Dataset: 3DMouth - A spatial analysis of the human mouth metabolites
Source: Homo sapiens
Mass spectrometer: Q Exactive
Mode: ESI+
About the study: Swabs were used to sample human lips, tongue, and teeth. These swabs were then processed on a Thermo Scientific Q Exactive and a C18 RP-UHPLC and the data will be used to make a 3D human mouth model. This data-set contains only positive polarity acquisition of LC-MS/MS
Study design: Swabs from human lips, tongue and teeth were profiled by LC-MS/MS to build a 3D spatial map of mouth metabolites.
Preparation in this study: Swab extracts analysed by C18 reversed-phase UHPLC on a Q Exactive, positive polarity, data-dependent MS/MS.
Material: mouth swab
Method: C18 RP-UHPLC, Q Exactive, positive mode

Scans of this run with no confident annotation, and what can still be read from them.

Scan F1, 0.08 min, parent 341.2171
{mass = 147.103; RelativeIntensity = 11 / mass = 133.086; RelativeIntensity = 41; id = C6H13O3+ / mass = 123.927; RelativeIntensity = 5 / mass = 109.149; RelativeIntensity = 6 / mass = 103.076; RelativeIntensity = 100; id = C5H11O2+ / mass = 89.060; RelativeIntensity = 79; id = C4H9O2+}
Interpretation: Tentatively COCCOCCOCCOCCOCCOCCOCCO or a related isomer (C15H32O8, [M+H]+). Class: Organooxygen compounds.
Ranked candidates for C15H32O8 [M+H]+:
  COCCOCCOCCOCCOCCOCCOCCO (40%)
  other (60%)

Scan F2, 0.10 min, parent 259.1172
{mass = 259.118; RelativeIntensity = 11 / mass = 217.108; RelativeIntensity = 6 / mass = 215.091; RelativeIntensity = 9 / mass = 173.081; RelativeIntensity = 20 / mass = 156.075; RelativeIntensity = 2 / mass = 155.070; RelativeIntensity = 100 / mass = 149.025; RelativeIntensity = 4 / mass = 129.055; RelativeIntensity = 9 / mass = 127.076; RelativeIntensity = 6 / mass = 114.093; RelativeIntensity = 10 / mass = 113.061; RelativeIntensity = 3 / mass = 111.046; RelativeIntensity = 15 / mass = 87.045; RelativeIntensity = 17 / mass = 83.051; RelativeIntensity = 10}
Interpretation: Low-mass fragments fit 127.076 C7H11O2+, 87.045 C4H7O2+.

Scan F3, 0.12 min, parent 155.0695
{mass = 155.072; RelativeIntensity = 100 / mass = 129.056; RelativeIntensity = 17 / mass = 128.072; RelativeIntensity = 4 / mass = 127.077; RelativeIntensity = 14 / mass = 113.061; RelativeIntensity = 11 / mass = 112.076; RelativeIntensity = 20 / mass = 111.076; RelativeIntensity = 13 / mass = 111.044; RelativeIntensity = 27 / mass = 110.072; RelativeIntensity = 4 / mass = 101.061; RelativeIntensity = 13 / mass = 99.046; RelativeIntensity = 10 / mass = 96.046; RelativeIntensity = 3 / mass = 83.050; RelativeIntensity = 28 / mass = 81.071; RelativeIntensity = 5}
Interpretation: Low-mass fragments fit 111.044 C6H7O2+, 83.050 C5H7O+.

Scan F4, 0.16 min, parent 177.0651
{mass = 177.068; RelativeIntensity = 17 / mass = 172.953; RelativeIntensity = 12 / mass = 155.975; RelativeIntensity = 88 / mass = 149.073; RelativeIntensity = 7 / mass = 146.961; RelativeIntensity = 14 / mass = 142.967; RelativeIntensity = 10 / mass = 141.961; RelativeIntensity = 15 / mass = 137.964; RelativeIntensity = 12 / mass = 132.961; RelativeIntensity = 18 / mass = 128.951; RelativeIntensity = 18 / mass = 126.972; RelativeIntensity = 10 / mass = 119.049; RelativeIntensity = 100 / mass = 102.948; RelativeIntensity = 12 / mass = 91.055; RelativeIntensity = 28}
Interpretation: Likely formula C9H8N2O2 ([M+H]+, ion C9H9N2O2+). Some main peaks are unassigned, so the spectrum may be mixed.

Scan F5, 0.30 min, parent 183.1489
{mass = 183.149; RelativeIntensity = 47; id = C10H19N2O+ precursor / mass = 174.985; RelativeIntensity = 9 / mass = 156.975; RelativeIntensity = 10 / mass = 140.107; RelativeIntensity = 7; id = C8H14NO+ (loss of C2H5N) / mass = 137.079; RelativeIntensity = 11 / mass = 136.076; RelativeIntensity = 16 / mass = 125.000; RelativeIntensity = 20 / mass = 115.095; RelativeIntensity = 6 / mass = 114.092; RelativeIntensity = 100; id = C6H12NO+ (loss of C4H7N) / mass = 112.076; RelativeIntensity = 11; id = C6H10NO+ (loss of C4H9N) / mass = 100.076; RelativeIntensity = 6; id = C5H10NO+ (loss of C5H9N) / mass = 98.097; RelativeIntensity = 7; id = C6H12N+ (loss of C4H7NO) / mass = 96.081; RelativeIntensity = 30; id = C6H10N+ (loss of C4H9NO) / mass = 86.097; RelativeIntensity = 25; id = C5H12N+ (loss of C5H7NO)}
Interpretation: Likely formula C10H18N2O ([M+H]+, ion C10H19N2O+). This scan alone may not settle the call.

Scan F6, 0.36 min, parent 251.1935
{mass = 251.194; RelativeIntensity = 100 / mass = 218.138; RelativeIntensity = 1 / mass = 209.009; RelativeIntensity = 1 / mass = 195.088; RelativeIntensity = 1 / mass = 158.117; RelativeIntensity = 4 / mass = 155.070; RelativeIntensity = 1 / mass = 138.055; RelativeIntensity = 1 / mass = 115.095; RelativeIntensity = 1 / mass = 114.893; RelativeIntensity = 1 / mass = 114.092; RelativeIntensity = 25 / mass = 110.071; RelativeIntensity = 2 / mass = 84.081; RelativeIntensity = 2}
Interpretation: Not annotated.

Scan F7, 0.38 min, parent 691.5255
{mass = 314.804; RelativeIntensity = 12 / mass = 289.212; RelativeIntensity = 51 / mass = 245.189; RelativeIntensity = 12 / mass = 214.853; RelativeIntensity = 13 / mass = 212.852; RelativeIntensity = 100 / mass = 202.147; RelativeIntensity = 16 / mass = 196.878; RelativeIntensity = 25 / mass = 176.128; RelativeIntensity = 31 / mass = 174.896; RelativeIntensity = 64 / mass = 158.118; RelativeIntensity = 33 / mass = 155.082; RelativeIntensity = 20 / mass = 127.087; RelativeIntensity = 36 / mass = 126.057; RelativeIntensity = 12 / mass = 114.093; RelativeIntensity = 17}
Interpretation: Likely inorganic or metal-containing ion. This scan alone may not settle the call.

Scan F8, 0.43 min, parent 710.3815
{mass = 710.382; RelativeIntensity = 74; id = C31H52N9O10+ precursor / mass = 467.261; RelativeIntensity = 37 / mass = 380.229; RelativeIntensity = 45 / mass = 339.167; RelativeIntensity = 11 / mass = 283.176; RelativeIntensity = 67 / mass = 282.145; RelativeIntensity = 11; id = C13H20N3O4+ / mass = 264.134; RelativeIntensity = 23; id = C13H18N3O3+ / mass = 244.129; RelativeIntensity = 37; id = C10H18N3O4+ / mass = 186.124; RelativeIntensity = 26; id = C8H16N3O2+ / mass = 185.092; RelativeIntensity = 53; id = C8H13N2O3+ / mass = 157.097; RelativeIntensity = 100; id = C7H13N2O2+ / mass = 155.084; RelativeIntensity = 12 / mass = 147.076; RelativeIntensity = 14; id = C5H11N2O3+ / mass = 129.102; RelativeIntensity = 64; id = C6H13N2O+}
Interpretation: Likely formula C31H51N9O10 ([M+H]+, ion C31H52N9O10+).
Ranked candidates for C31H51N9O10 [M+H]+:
  NCCCCC(NC(=O)CNC(=O)C1CCCN1C(=O)C1CCCN1C(=O)C(N)CO)C(=O)N1CCCC1C(=O)NC(CCC(N)=O)C(=O)O (in silico) (19%)
  other (81%)
